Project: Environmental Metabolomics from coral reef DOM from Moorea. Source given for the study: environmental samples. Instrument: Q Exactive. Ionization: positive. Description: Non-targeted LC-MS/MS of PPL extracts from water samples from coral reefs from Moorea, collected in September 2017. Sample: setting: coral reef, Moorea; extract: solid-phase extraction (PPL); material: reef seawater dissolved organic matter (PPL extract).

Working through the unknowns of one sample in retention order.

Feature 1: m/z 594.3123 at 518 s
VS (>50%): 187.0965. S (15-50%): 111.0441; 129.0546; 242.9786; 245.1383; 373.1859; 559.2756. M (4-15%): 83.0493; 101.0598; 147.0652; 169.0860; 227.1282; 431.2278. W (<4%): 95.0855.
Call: By mass alone: 129.0546 C6H9O3+, 111.0441 C6H7O2+, 101.0598 C5H9O2+.

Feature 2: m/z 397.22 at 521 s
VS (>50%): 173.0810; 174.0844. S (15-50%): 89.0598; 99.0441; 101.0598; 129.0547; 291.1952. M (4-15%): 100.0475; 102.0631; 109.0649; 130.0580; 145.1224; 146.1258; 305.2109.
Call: By mass alone: 173.0810 C8H13O4+, 129.0547 C6H9O3+, 99.0441 C5H7O2+.

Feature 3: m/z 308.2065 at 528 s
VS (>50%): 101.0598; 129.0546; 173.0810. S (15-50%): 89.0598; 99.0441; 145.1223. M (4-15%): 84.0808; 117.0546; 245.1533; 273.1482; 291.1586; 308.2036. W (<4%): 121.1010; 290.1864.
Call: By mass alone: 145.1223 C8H17O2+, 101.0598 C5H9O2+, 89.0598 C4H9O2+. Commonly read as 89.0598 (polyethylene glycol unit), though other structures fit.

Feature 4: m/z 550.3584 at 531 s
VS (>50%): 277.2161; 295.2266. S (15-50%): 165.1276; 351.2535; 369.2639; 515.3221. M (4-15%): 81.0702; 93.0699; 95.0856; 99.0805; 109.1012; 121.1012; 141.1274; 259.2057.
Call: By mass alone: 165.1276 C11H17O+, 99.0805 C6H11O+, 95.0856 C7H11+.

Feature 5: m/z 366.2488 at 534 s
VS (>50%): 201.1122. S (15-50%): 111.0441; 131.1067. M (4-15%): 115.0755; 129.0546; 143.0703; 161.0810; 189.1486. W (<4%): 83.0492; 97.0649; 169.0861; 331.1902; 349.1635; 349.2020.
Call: By mass alone: 143.0703 C7H11O3+, 131.1067 C7H15O2+, 111.0441 C6H7O2+.

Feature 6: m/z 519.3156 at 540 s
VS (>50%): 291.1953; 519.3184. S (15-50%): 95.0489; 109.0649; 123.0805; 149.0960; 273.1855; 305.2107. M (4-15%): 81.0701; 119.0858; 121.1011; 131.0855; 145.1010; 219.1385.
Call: By mass alone: 149.0960 C10H13O+, 123.0805 C8H11O+, 109.0649 C7H9O+.

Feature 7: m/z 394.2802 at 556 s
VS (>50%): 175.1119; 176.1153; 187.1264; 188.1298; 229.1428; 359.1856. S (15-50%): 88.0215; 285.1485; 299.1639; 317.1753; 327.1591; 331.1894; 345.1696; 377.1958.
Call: Unassigned.

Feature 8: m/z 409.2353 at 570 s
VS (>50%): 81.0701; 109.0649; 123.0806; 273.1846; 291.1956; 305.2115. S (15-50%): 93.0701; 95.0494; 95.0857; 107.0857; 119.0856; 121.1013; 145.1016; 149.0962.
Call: By mass alone: 123.0806 C8H11O+, 109.0649 C7H9O+, 81.0701 C6H9+.

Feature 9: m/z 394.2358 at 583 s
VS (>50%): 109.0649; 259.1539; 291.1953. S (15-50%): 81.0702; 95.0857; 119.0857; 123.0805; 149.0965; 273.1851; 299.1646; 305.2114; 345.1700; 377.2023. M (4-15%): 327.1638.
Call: By mass alone: 149.0965 C10H13O+, 123.0805 C8H11O+, 109.0649 C7H9O+.

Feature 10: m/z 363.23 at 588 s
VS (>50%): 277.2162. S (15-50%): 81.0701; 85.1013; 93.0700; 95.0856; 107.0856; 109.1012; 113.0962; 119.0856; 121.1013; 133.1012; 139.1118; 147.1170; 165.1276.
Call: By mass alone: 121.1013 C9H13+, 113.0962 C7H13O+, 95.0856 C7H11+.

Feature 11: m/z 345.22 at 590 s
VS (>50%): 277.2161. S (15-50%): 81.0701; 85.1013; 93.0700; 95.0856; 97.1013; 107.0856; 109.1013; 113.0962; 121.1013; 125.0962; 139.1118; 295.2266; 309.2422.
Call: By mass alone: 121.1013 C9H13+, 107.0856 C8H11+, 95.0856 C7H11+.

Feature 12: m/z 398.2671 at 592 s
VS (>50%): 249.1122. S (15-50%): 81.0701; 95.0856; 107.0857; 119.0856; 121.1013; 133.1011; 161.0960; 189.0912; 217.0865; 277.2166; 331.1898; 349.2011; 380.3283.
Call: By mass alone: 121.1013 C9H13+, 119.0856 C9H11+, 107.0857 C8H11+.

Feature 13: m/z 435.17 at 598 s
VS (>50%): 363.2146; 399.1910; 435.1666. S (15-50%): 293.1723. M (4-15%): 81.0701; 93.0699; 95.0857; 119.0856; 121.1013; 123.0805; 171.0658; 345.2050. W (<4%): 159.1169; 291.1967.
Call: By mass alone: 123.0805 C8H11O+, 121.1013 C9H13+, 95.0857 C7H11+.

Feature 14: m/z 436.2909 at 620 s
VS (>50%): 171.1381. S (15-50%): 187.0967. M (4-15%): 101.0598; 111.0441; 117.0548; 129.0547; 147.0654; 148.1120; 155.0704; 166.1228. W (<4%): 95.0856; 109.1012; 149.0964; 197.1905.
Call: By mass alone: 171.1381 C10H19O2+, 129.0547 C6H9O3+, 111.0441 C6H7O2+.

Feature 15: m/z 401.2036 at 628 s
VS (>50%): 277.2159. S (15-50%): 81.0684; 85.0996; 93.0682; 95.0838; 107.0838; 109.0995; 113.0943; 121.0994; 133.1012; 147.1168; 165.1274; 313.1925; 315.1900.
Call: By mass alone: 165.1274 C11H17O+, 147.1168 C11H15+, 133.1012 C10H13+.

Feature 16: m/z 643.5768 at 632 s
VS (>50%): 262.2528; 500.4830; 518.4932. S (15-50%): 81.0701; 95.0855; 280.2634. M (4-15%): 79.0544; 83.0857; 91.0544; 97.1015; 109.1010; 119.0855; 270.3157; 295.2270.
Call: By mass alone: 95.0855 C7H11+, 81.0701 C6H9+, 79.0544 C6H7+.

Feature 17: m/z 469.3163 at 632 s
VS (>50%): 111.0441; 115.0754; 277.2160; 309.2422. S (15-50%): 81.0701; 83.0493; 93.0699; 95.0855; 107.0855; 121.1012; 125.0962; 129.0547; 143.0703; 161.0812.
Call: By mass alone: 129.0547 C6H9O3+, 115.0754 C6H11O2+, 111.0441 C6H7O2+.

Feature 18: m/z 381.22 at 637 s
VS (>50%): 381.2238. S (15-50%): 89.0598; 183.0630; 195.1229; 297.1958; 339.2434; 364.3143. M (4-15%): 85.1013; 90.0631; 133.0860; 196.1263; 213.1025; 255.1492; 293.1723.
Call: By mass alone: 133.0860 C6H13O3+, 89.0598 C4H9O2+, 85.1013 C6H13+. Commonly read as 133.0860 (polyethylene glycol unit), 89.0598 (polyethylene glycol unit), though other structures fit.

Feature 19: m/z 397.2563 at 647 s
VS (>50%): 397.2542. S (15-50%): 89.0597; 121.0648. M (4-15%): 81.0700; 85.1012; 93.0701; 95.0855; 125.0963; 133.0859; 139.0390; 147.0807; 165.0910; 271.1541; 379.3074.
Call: By mass alone: 133.0859 C6H13O3+, 121.0648 C8H9O+, 89.0597 C4H9O2+. Commonly read as 133.0859 (polyethylene glycol unit), 89.0597 (polyethylene glycol unit), though other structures fit.

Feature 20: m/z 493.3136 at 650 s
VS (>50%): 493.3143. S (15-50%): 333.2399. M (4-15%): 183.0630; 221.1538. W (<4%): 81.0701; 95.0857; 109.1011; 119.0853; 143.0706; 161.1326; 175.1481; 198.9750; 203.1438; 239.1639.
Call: By mass alone: 109.1011 C8H13+, 95.0857 C7H11+, 81.0701 C6H9+.

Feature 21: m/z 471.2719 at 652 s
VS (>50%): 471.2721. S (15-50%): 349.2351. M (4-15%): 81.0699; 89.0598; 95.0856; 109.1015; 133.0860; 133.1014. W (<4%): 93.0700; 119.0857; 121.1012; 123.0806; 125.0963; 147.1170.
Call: By mass alone: 109.1015 C8H13+, 95.0856 C7H11+, 89.0598 C4H9O2+. Commonly read as 89.0598 (polyethylene glycol unit), though other structures fit.

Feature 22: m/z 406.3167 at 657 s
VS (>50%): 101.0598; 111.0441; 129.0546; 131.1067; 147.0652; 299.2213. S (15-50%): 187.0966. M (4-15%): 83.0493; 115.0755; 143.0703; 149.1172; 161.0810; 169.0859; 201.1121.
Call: By mass alone: 131.1067 C7H15O2+, 129.0546 C6H9O3+, 111.0441 C6H7O2+.

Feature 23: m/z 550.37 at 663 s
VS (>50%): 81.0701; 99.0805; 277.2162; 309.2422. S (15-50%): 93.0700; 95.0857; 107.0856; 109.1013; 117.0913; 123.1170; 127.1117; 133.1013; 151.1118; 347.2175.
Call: By mass alone: 151.1118 C10H15O+, 99.0805 C6H11O+, 81.0701 C6H9+.

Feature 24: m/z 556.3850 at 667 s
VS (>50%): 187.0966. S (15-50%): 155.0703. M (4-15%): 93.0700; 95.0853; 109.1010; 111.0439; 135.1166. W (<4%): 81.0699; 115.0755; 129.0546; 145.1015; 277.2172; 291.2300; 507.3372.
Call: By mass alone: 155.0703 C8H11O3+, 111.0439 C6H7O2+, 95.0853 C7H11+.

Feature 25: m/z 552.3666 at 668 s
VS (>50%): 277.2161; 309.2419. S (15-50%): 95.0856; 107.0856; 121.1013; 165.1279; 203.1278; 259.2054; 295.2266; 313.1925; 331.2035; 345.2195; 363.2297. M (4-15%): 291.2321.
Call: By mass alone: 121.1013 C9H13+, 107.0856 C8H11+, 95.0856 C7H11+.

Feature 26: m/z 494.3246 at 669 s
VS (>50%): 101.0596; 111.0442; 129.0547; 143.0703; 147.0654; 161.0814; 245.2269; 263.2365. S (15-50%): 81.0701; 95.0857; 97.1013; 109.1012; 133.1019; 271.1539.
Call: By mass alone: 147.0654 C6H11O4+, 129.0547 C6H9O3+, 111.0442 C6H7O2+.

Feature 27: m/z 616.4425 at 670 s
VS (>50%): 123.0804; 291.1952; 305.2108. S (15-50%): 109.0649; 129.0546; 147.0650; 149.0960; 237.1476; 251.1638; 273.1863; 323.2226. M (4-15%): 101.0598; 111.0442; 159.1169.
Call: By mass alone: 129.0546 C6H9O3+, 123.0804 C8H11O+, 109.0649 C7H9O+.

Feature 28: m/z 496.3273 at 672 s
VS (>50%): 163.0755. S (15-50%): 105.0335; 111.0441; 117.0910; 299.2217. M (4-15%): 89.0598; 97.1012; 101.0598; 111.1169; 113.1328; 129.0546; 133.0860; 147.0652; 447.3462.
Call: By mass alone: 129.0546 C6H9O3+, 117.0910 C6H13O2+, 111.0441 C6H7O2+.

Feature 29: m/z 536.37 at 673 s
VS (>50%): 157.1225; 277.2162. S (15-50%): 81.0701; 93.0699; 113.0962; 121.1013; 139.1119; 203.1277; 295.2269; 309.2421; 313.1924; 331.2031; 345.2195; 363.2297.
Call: By mass alone: 157.1225 C9H17O2+, 139.1119 C9H15O+, 121.1013 C9H13+.
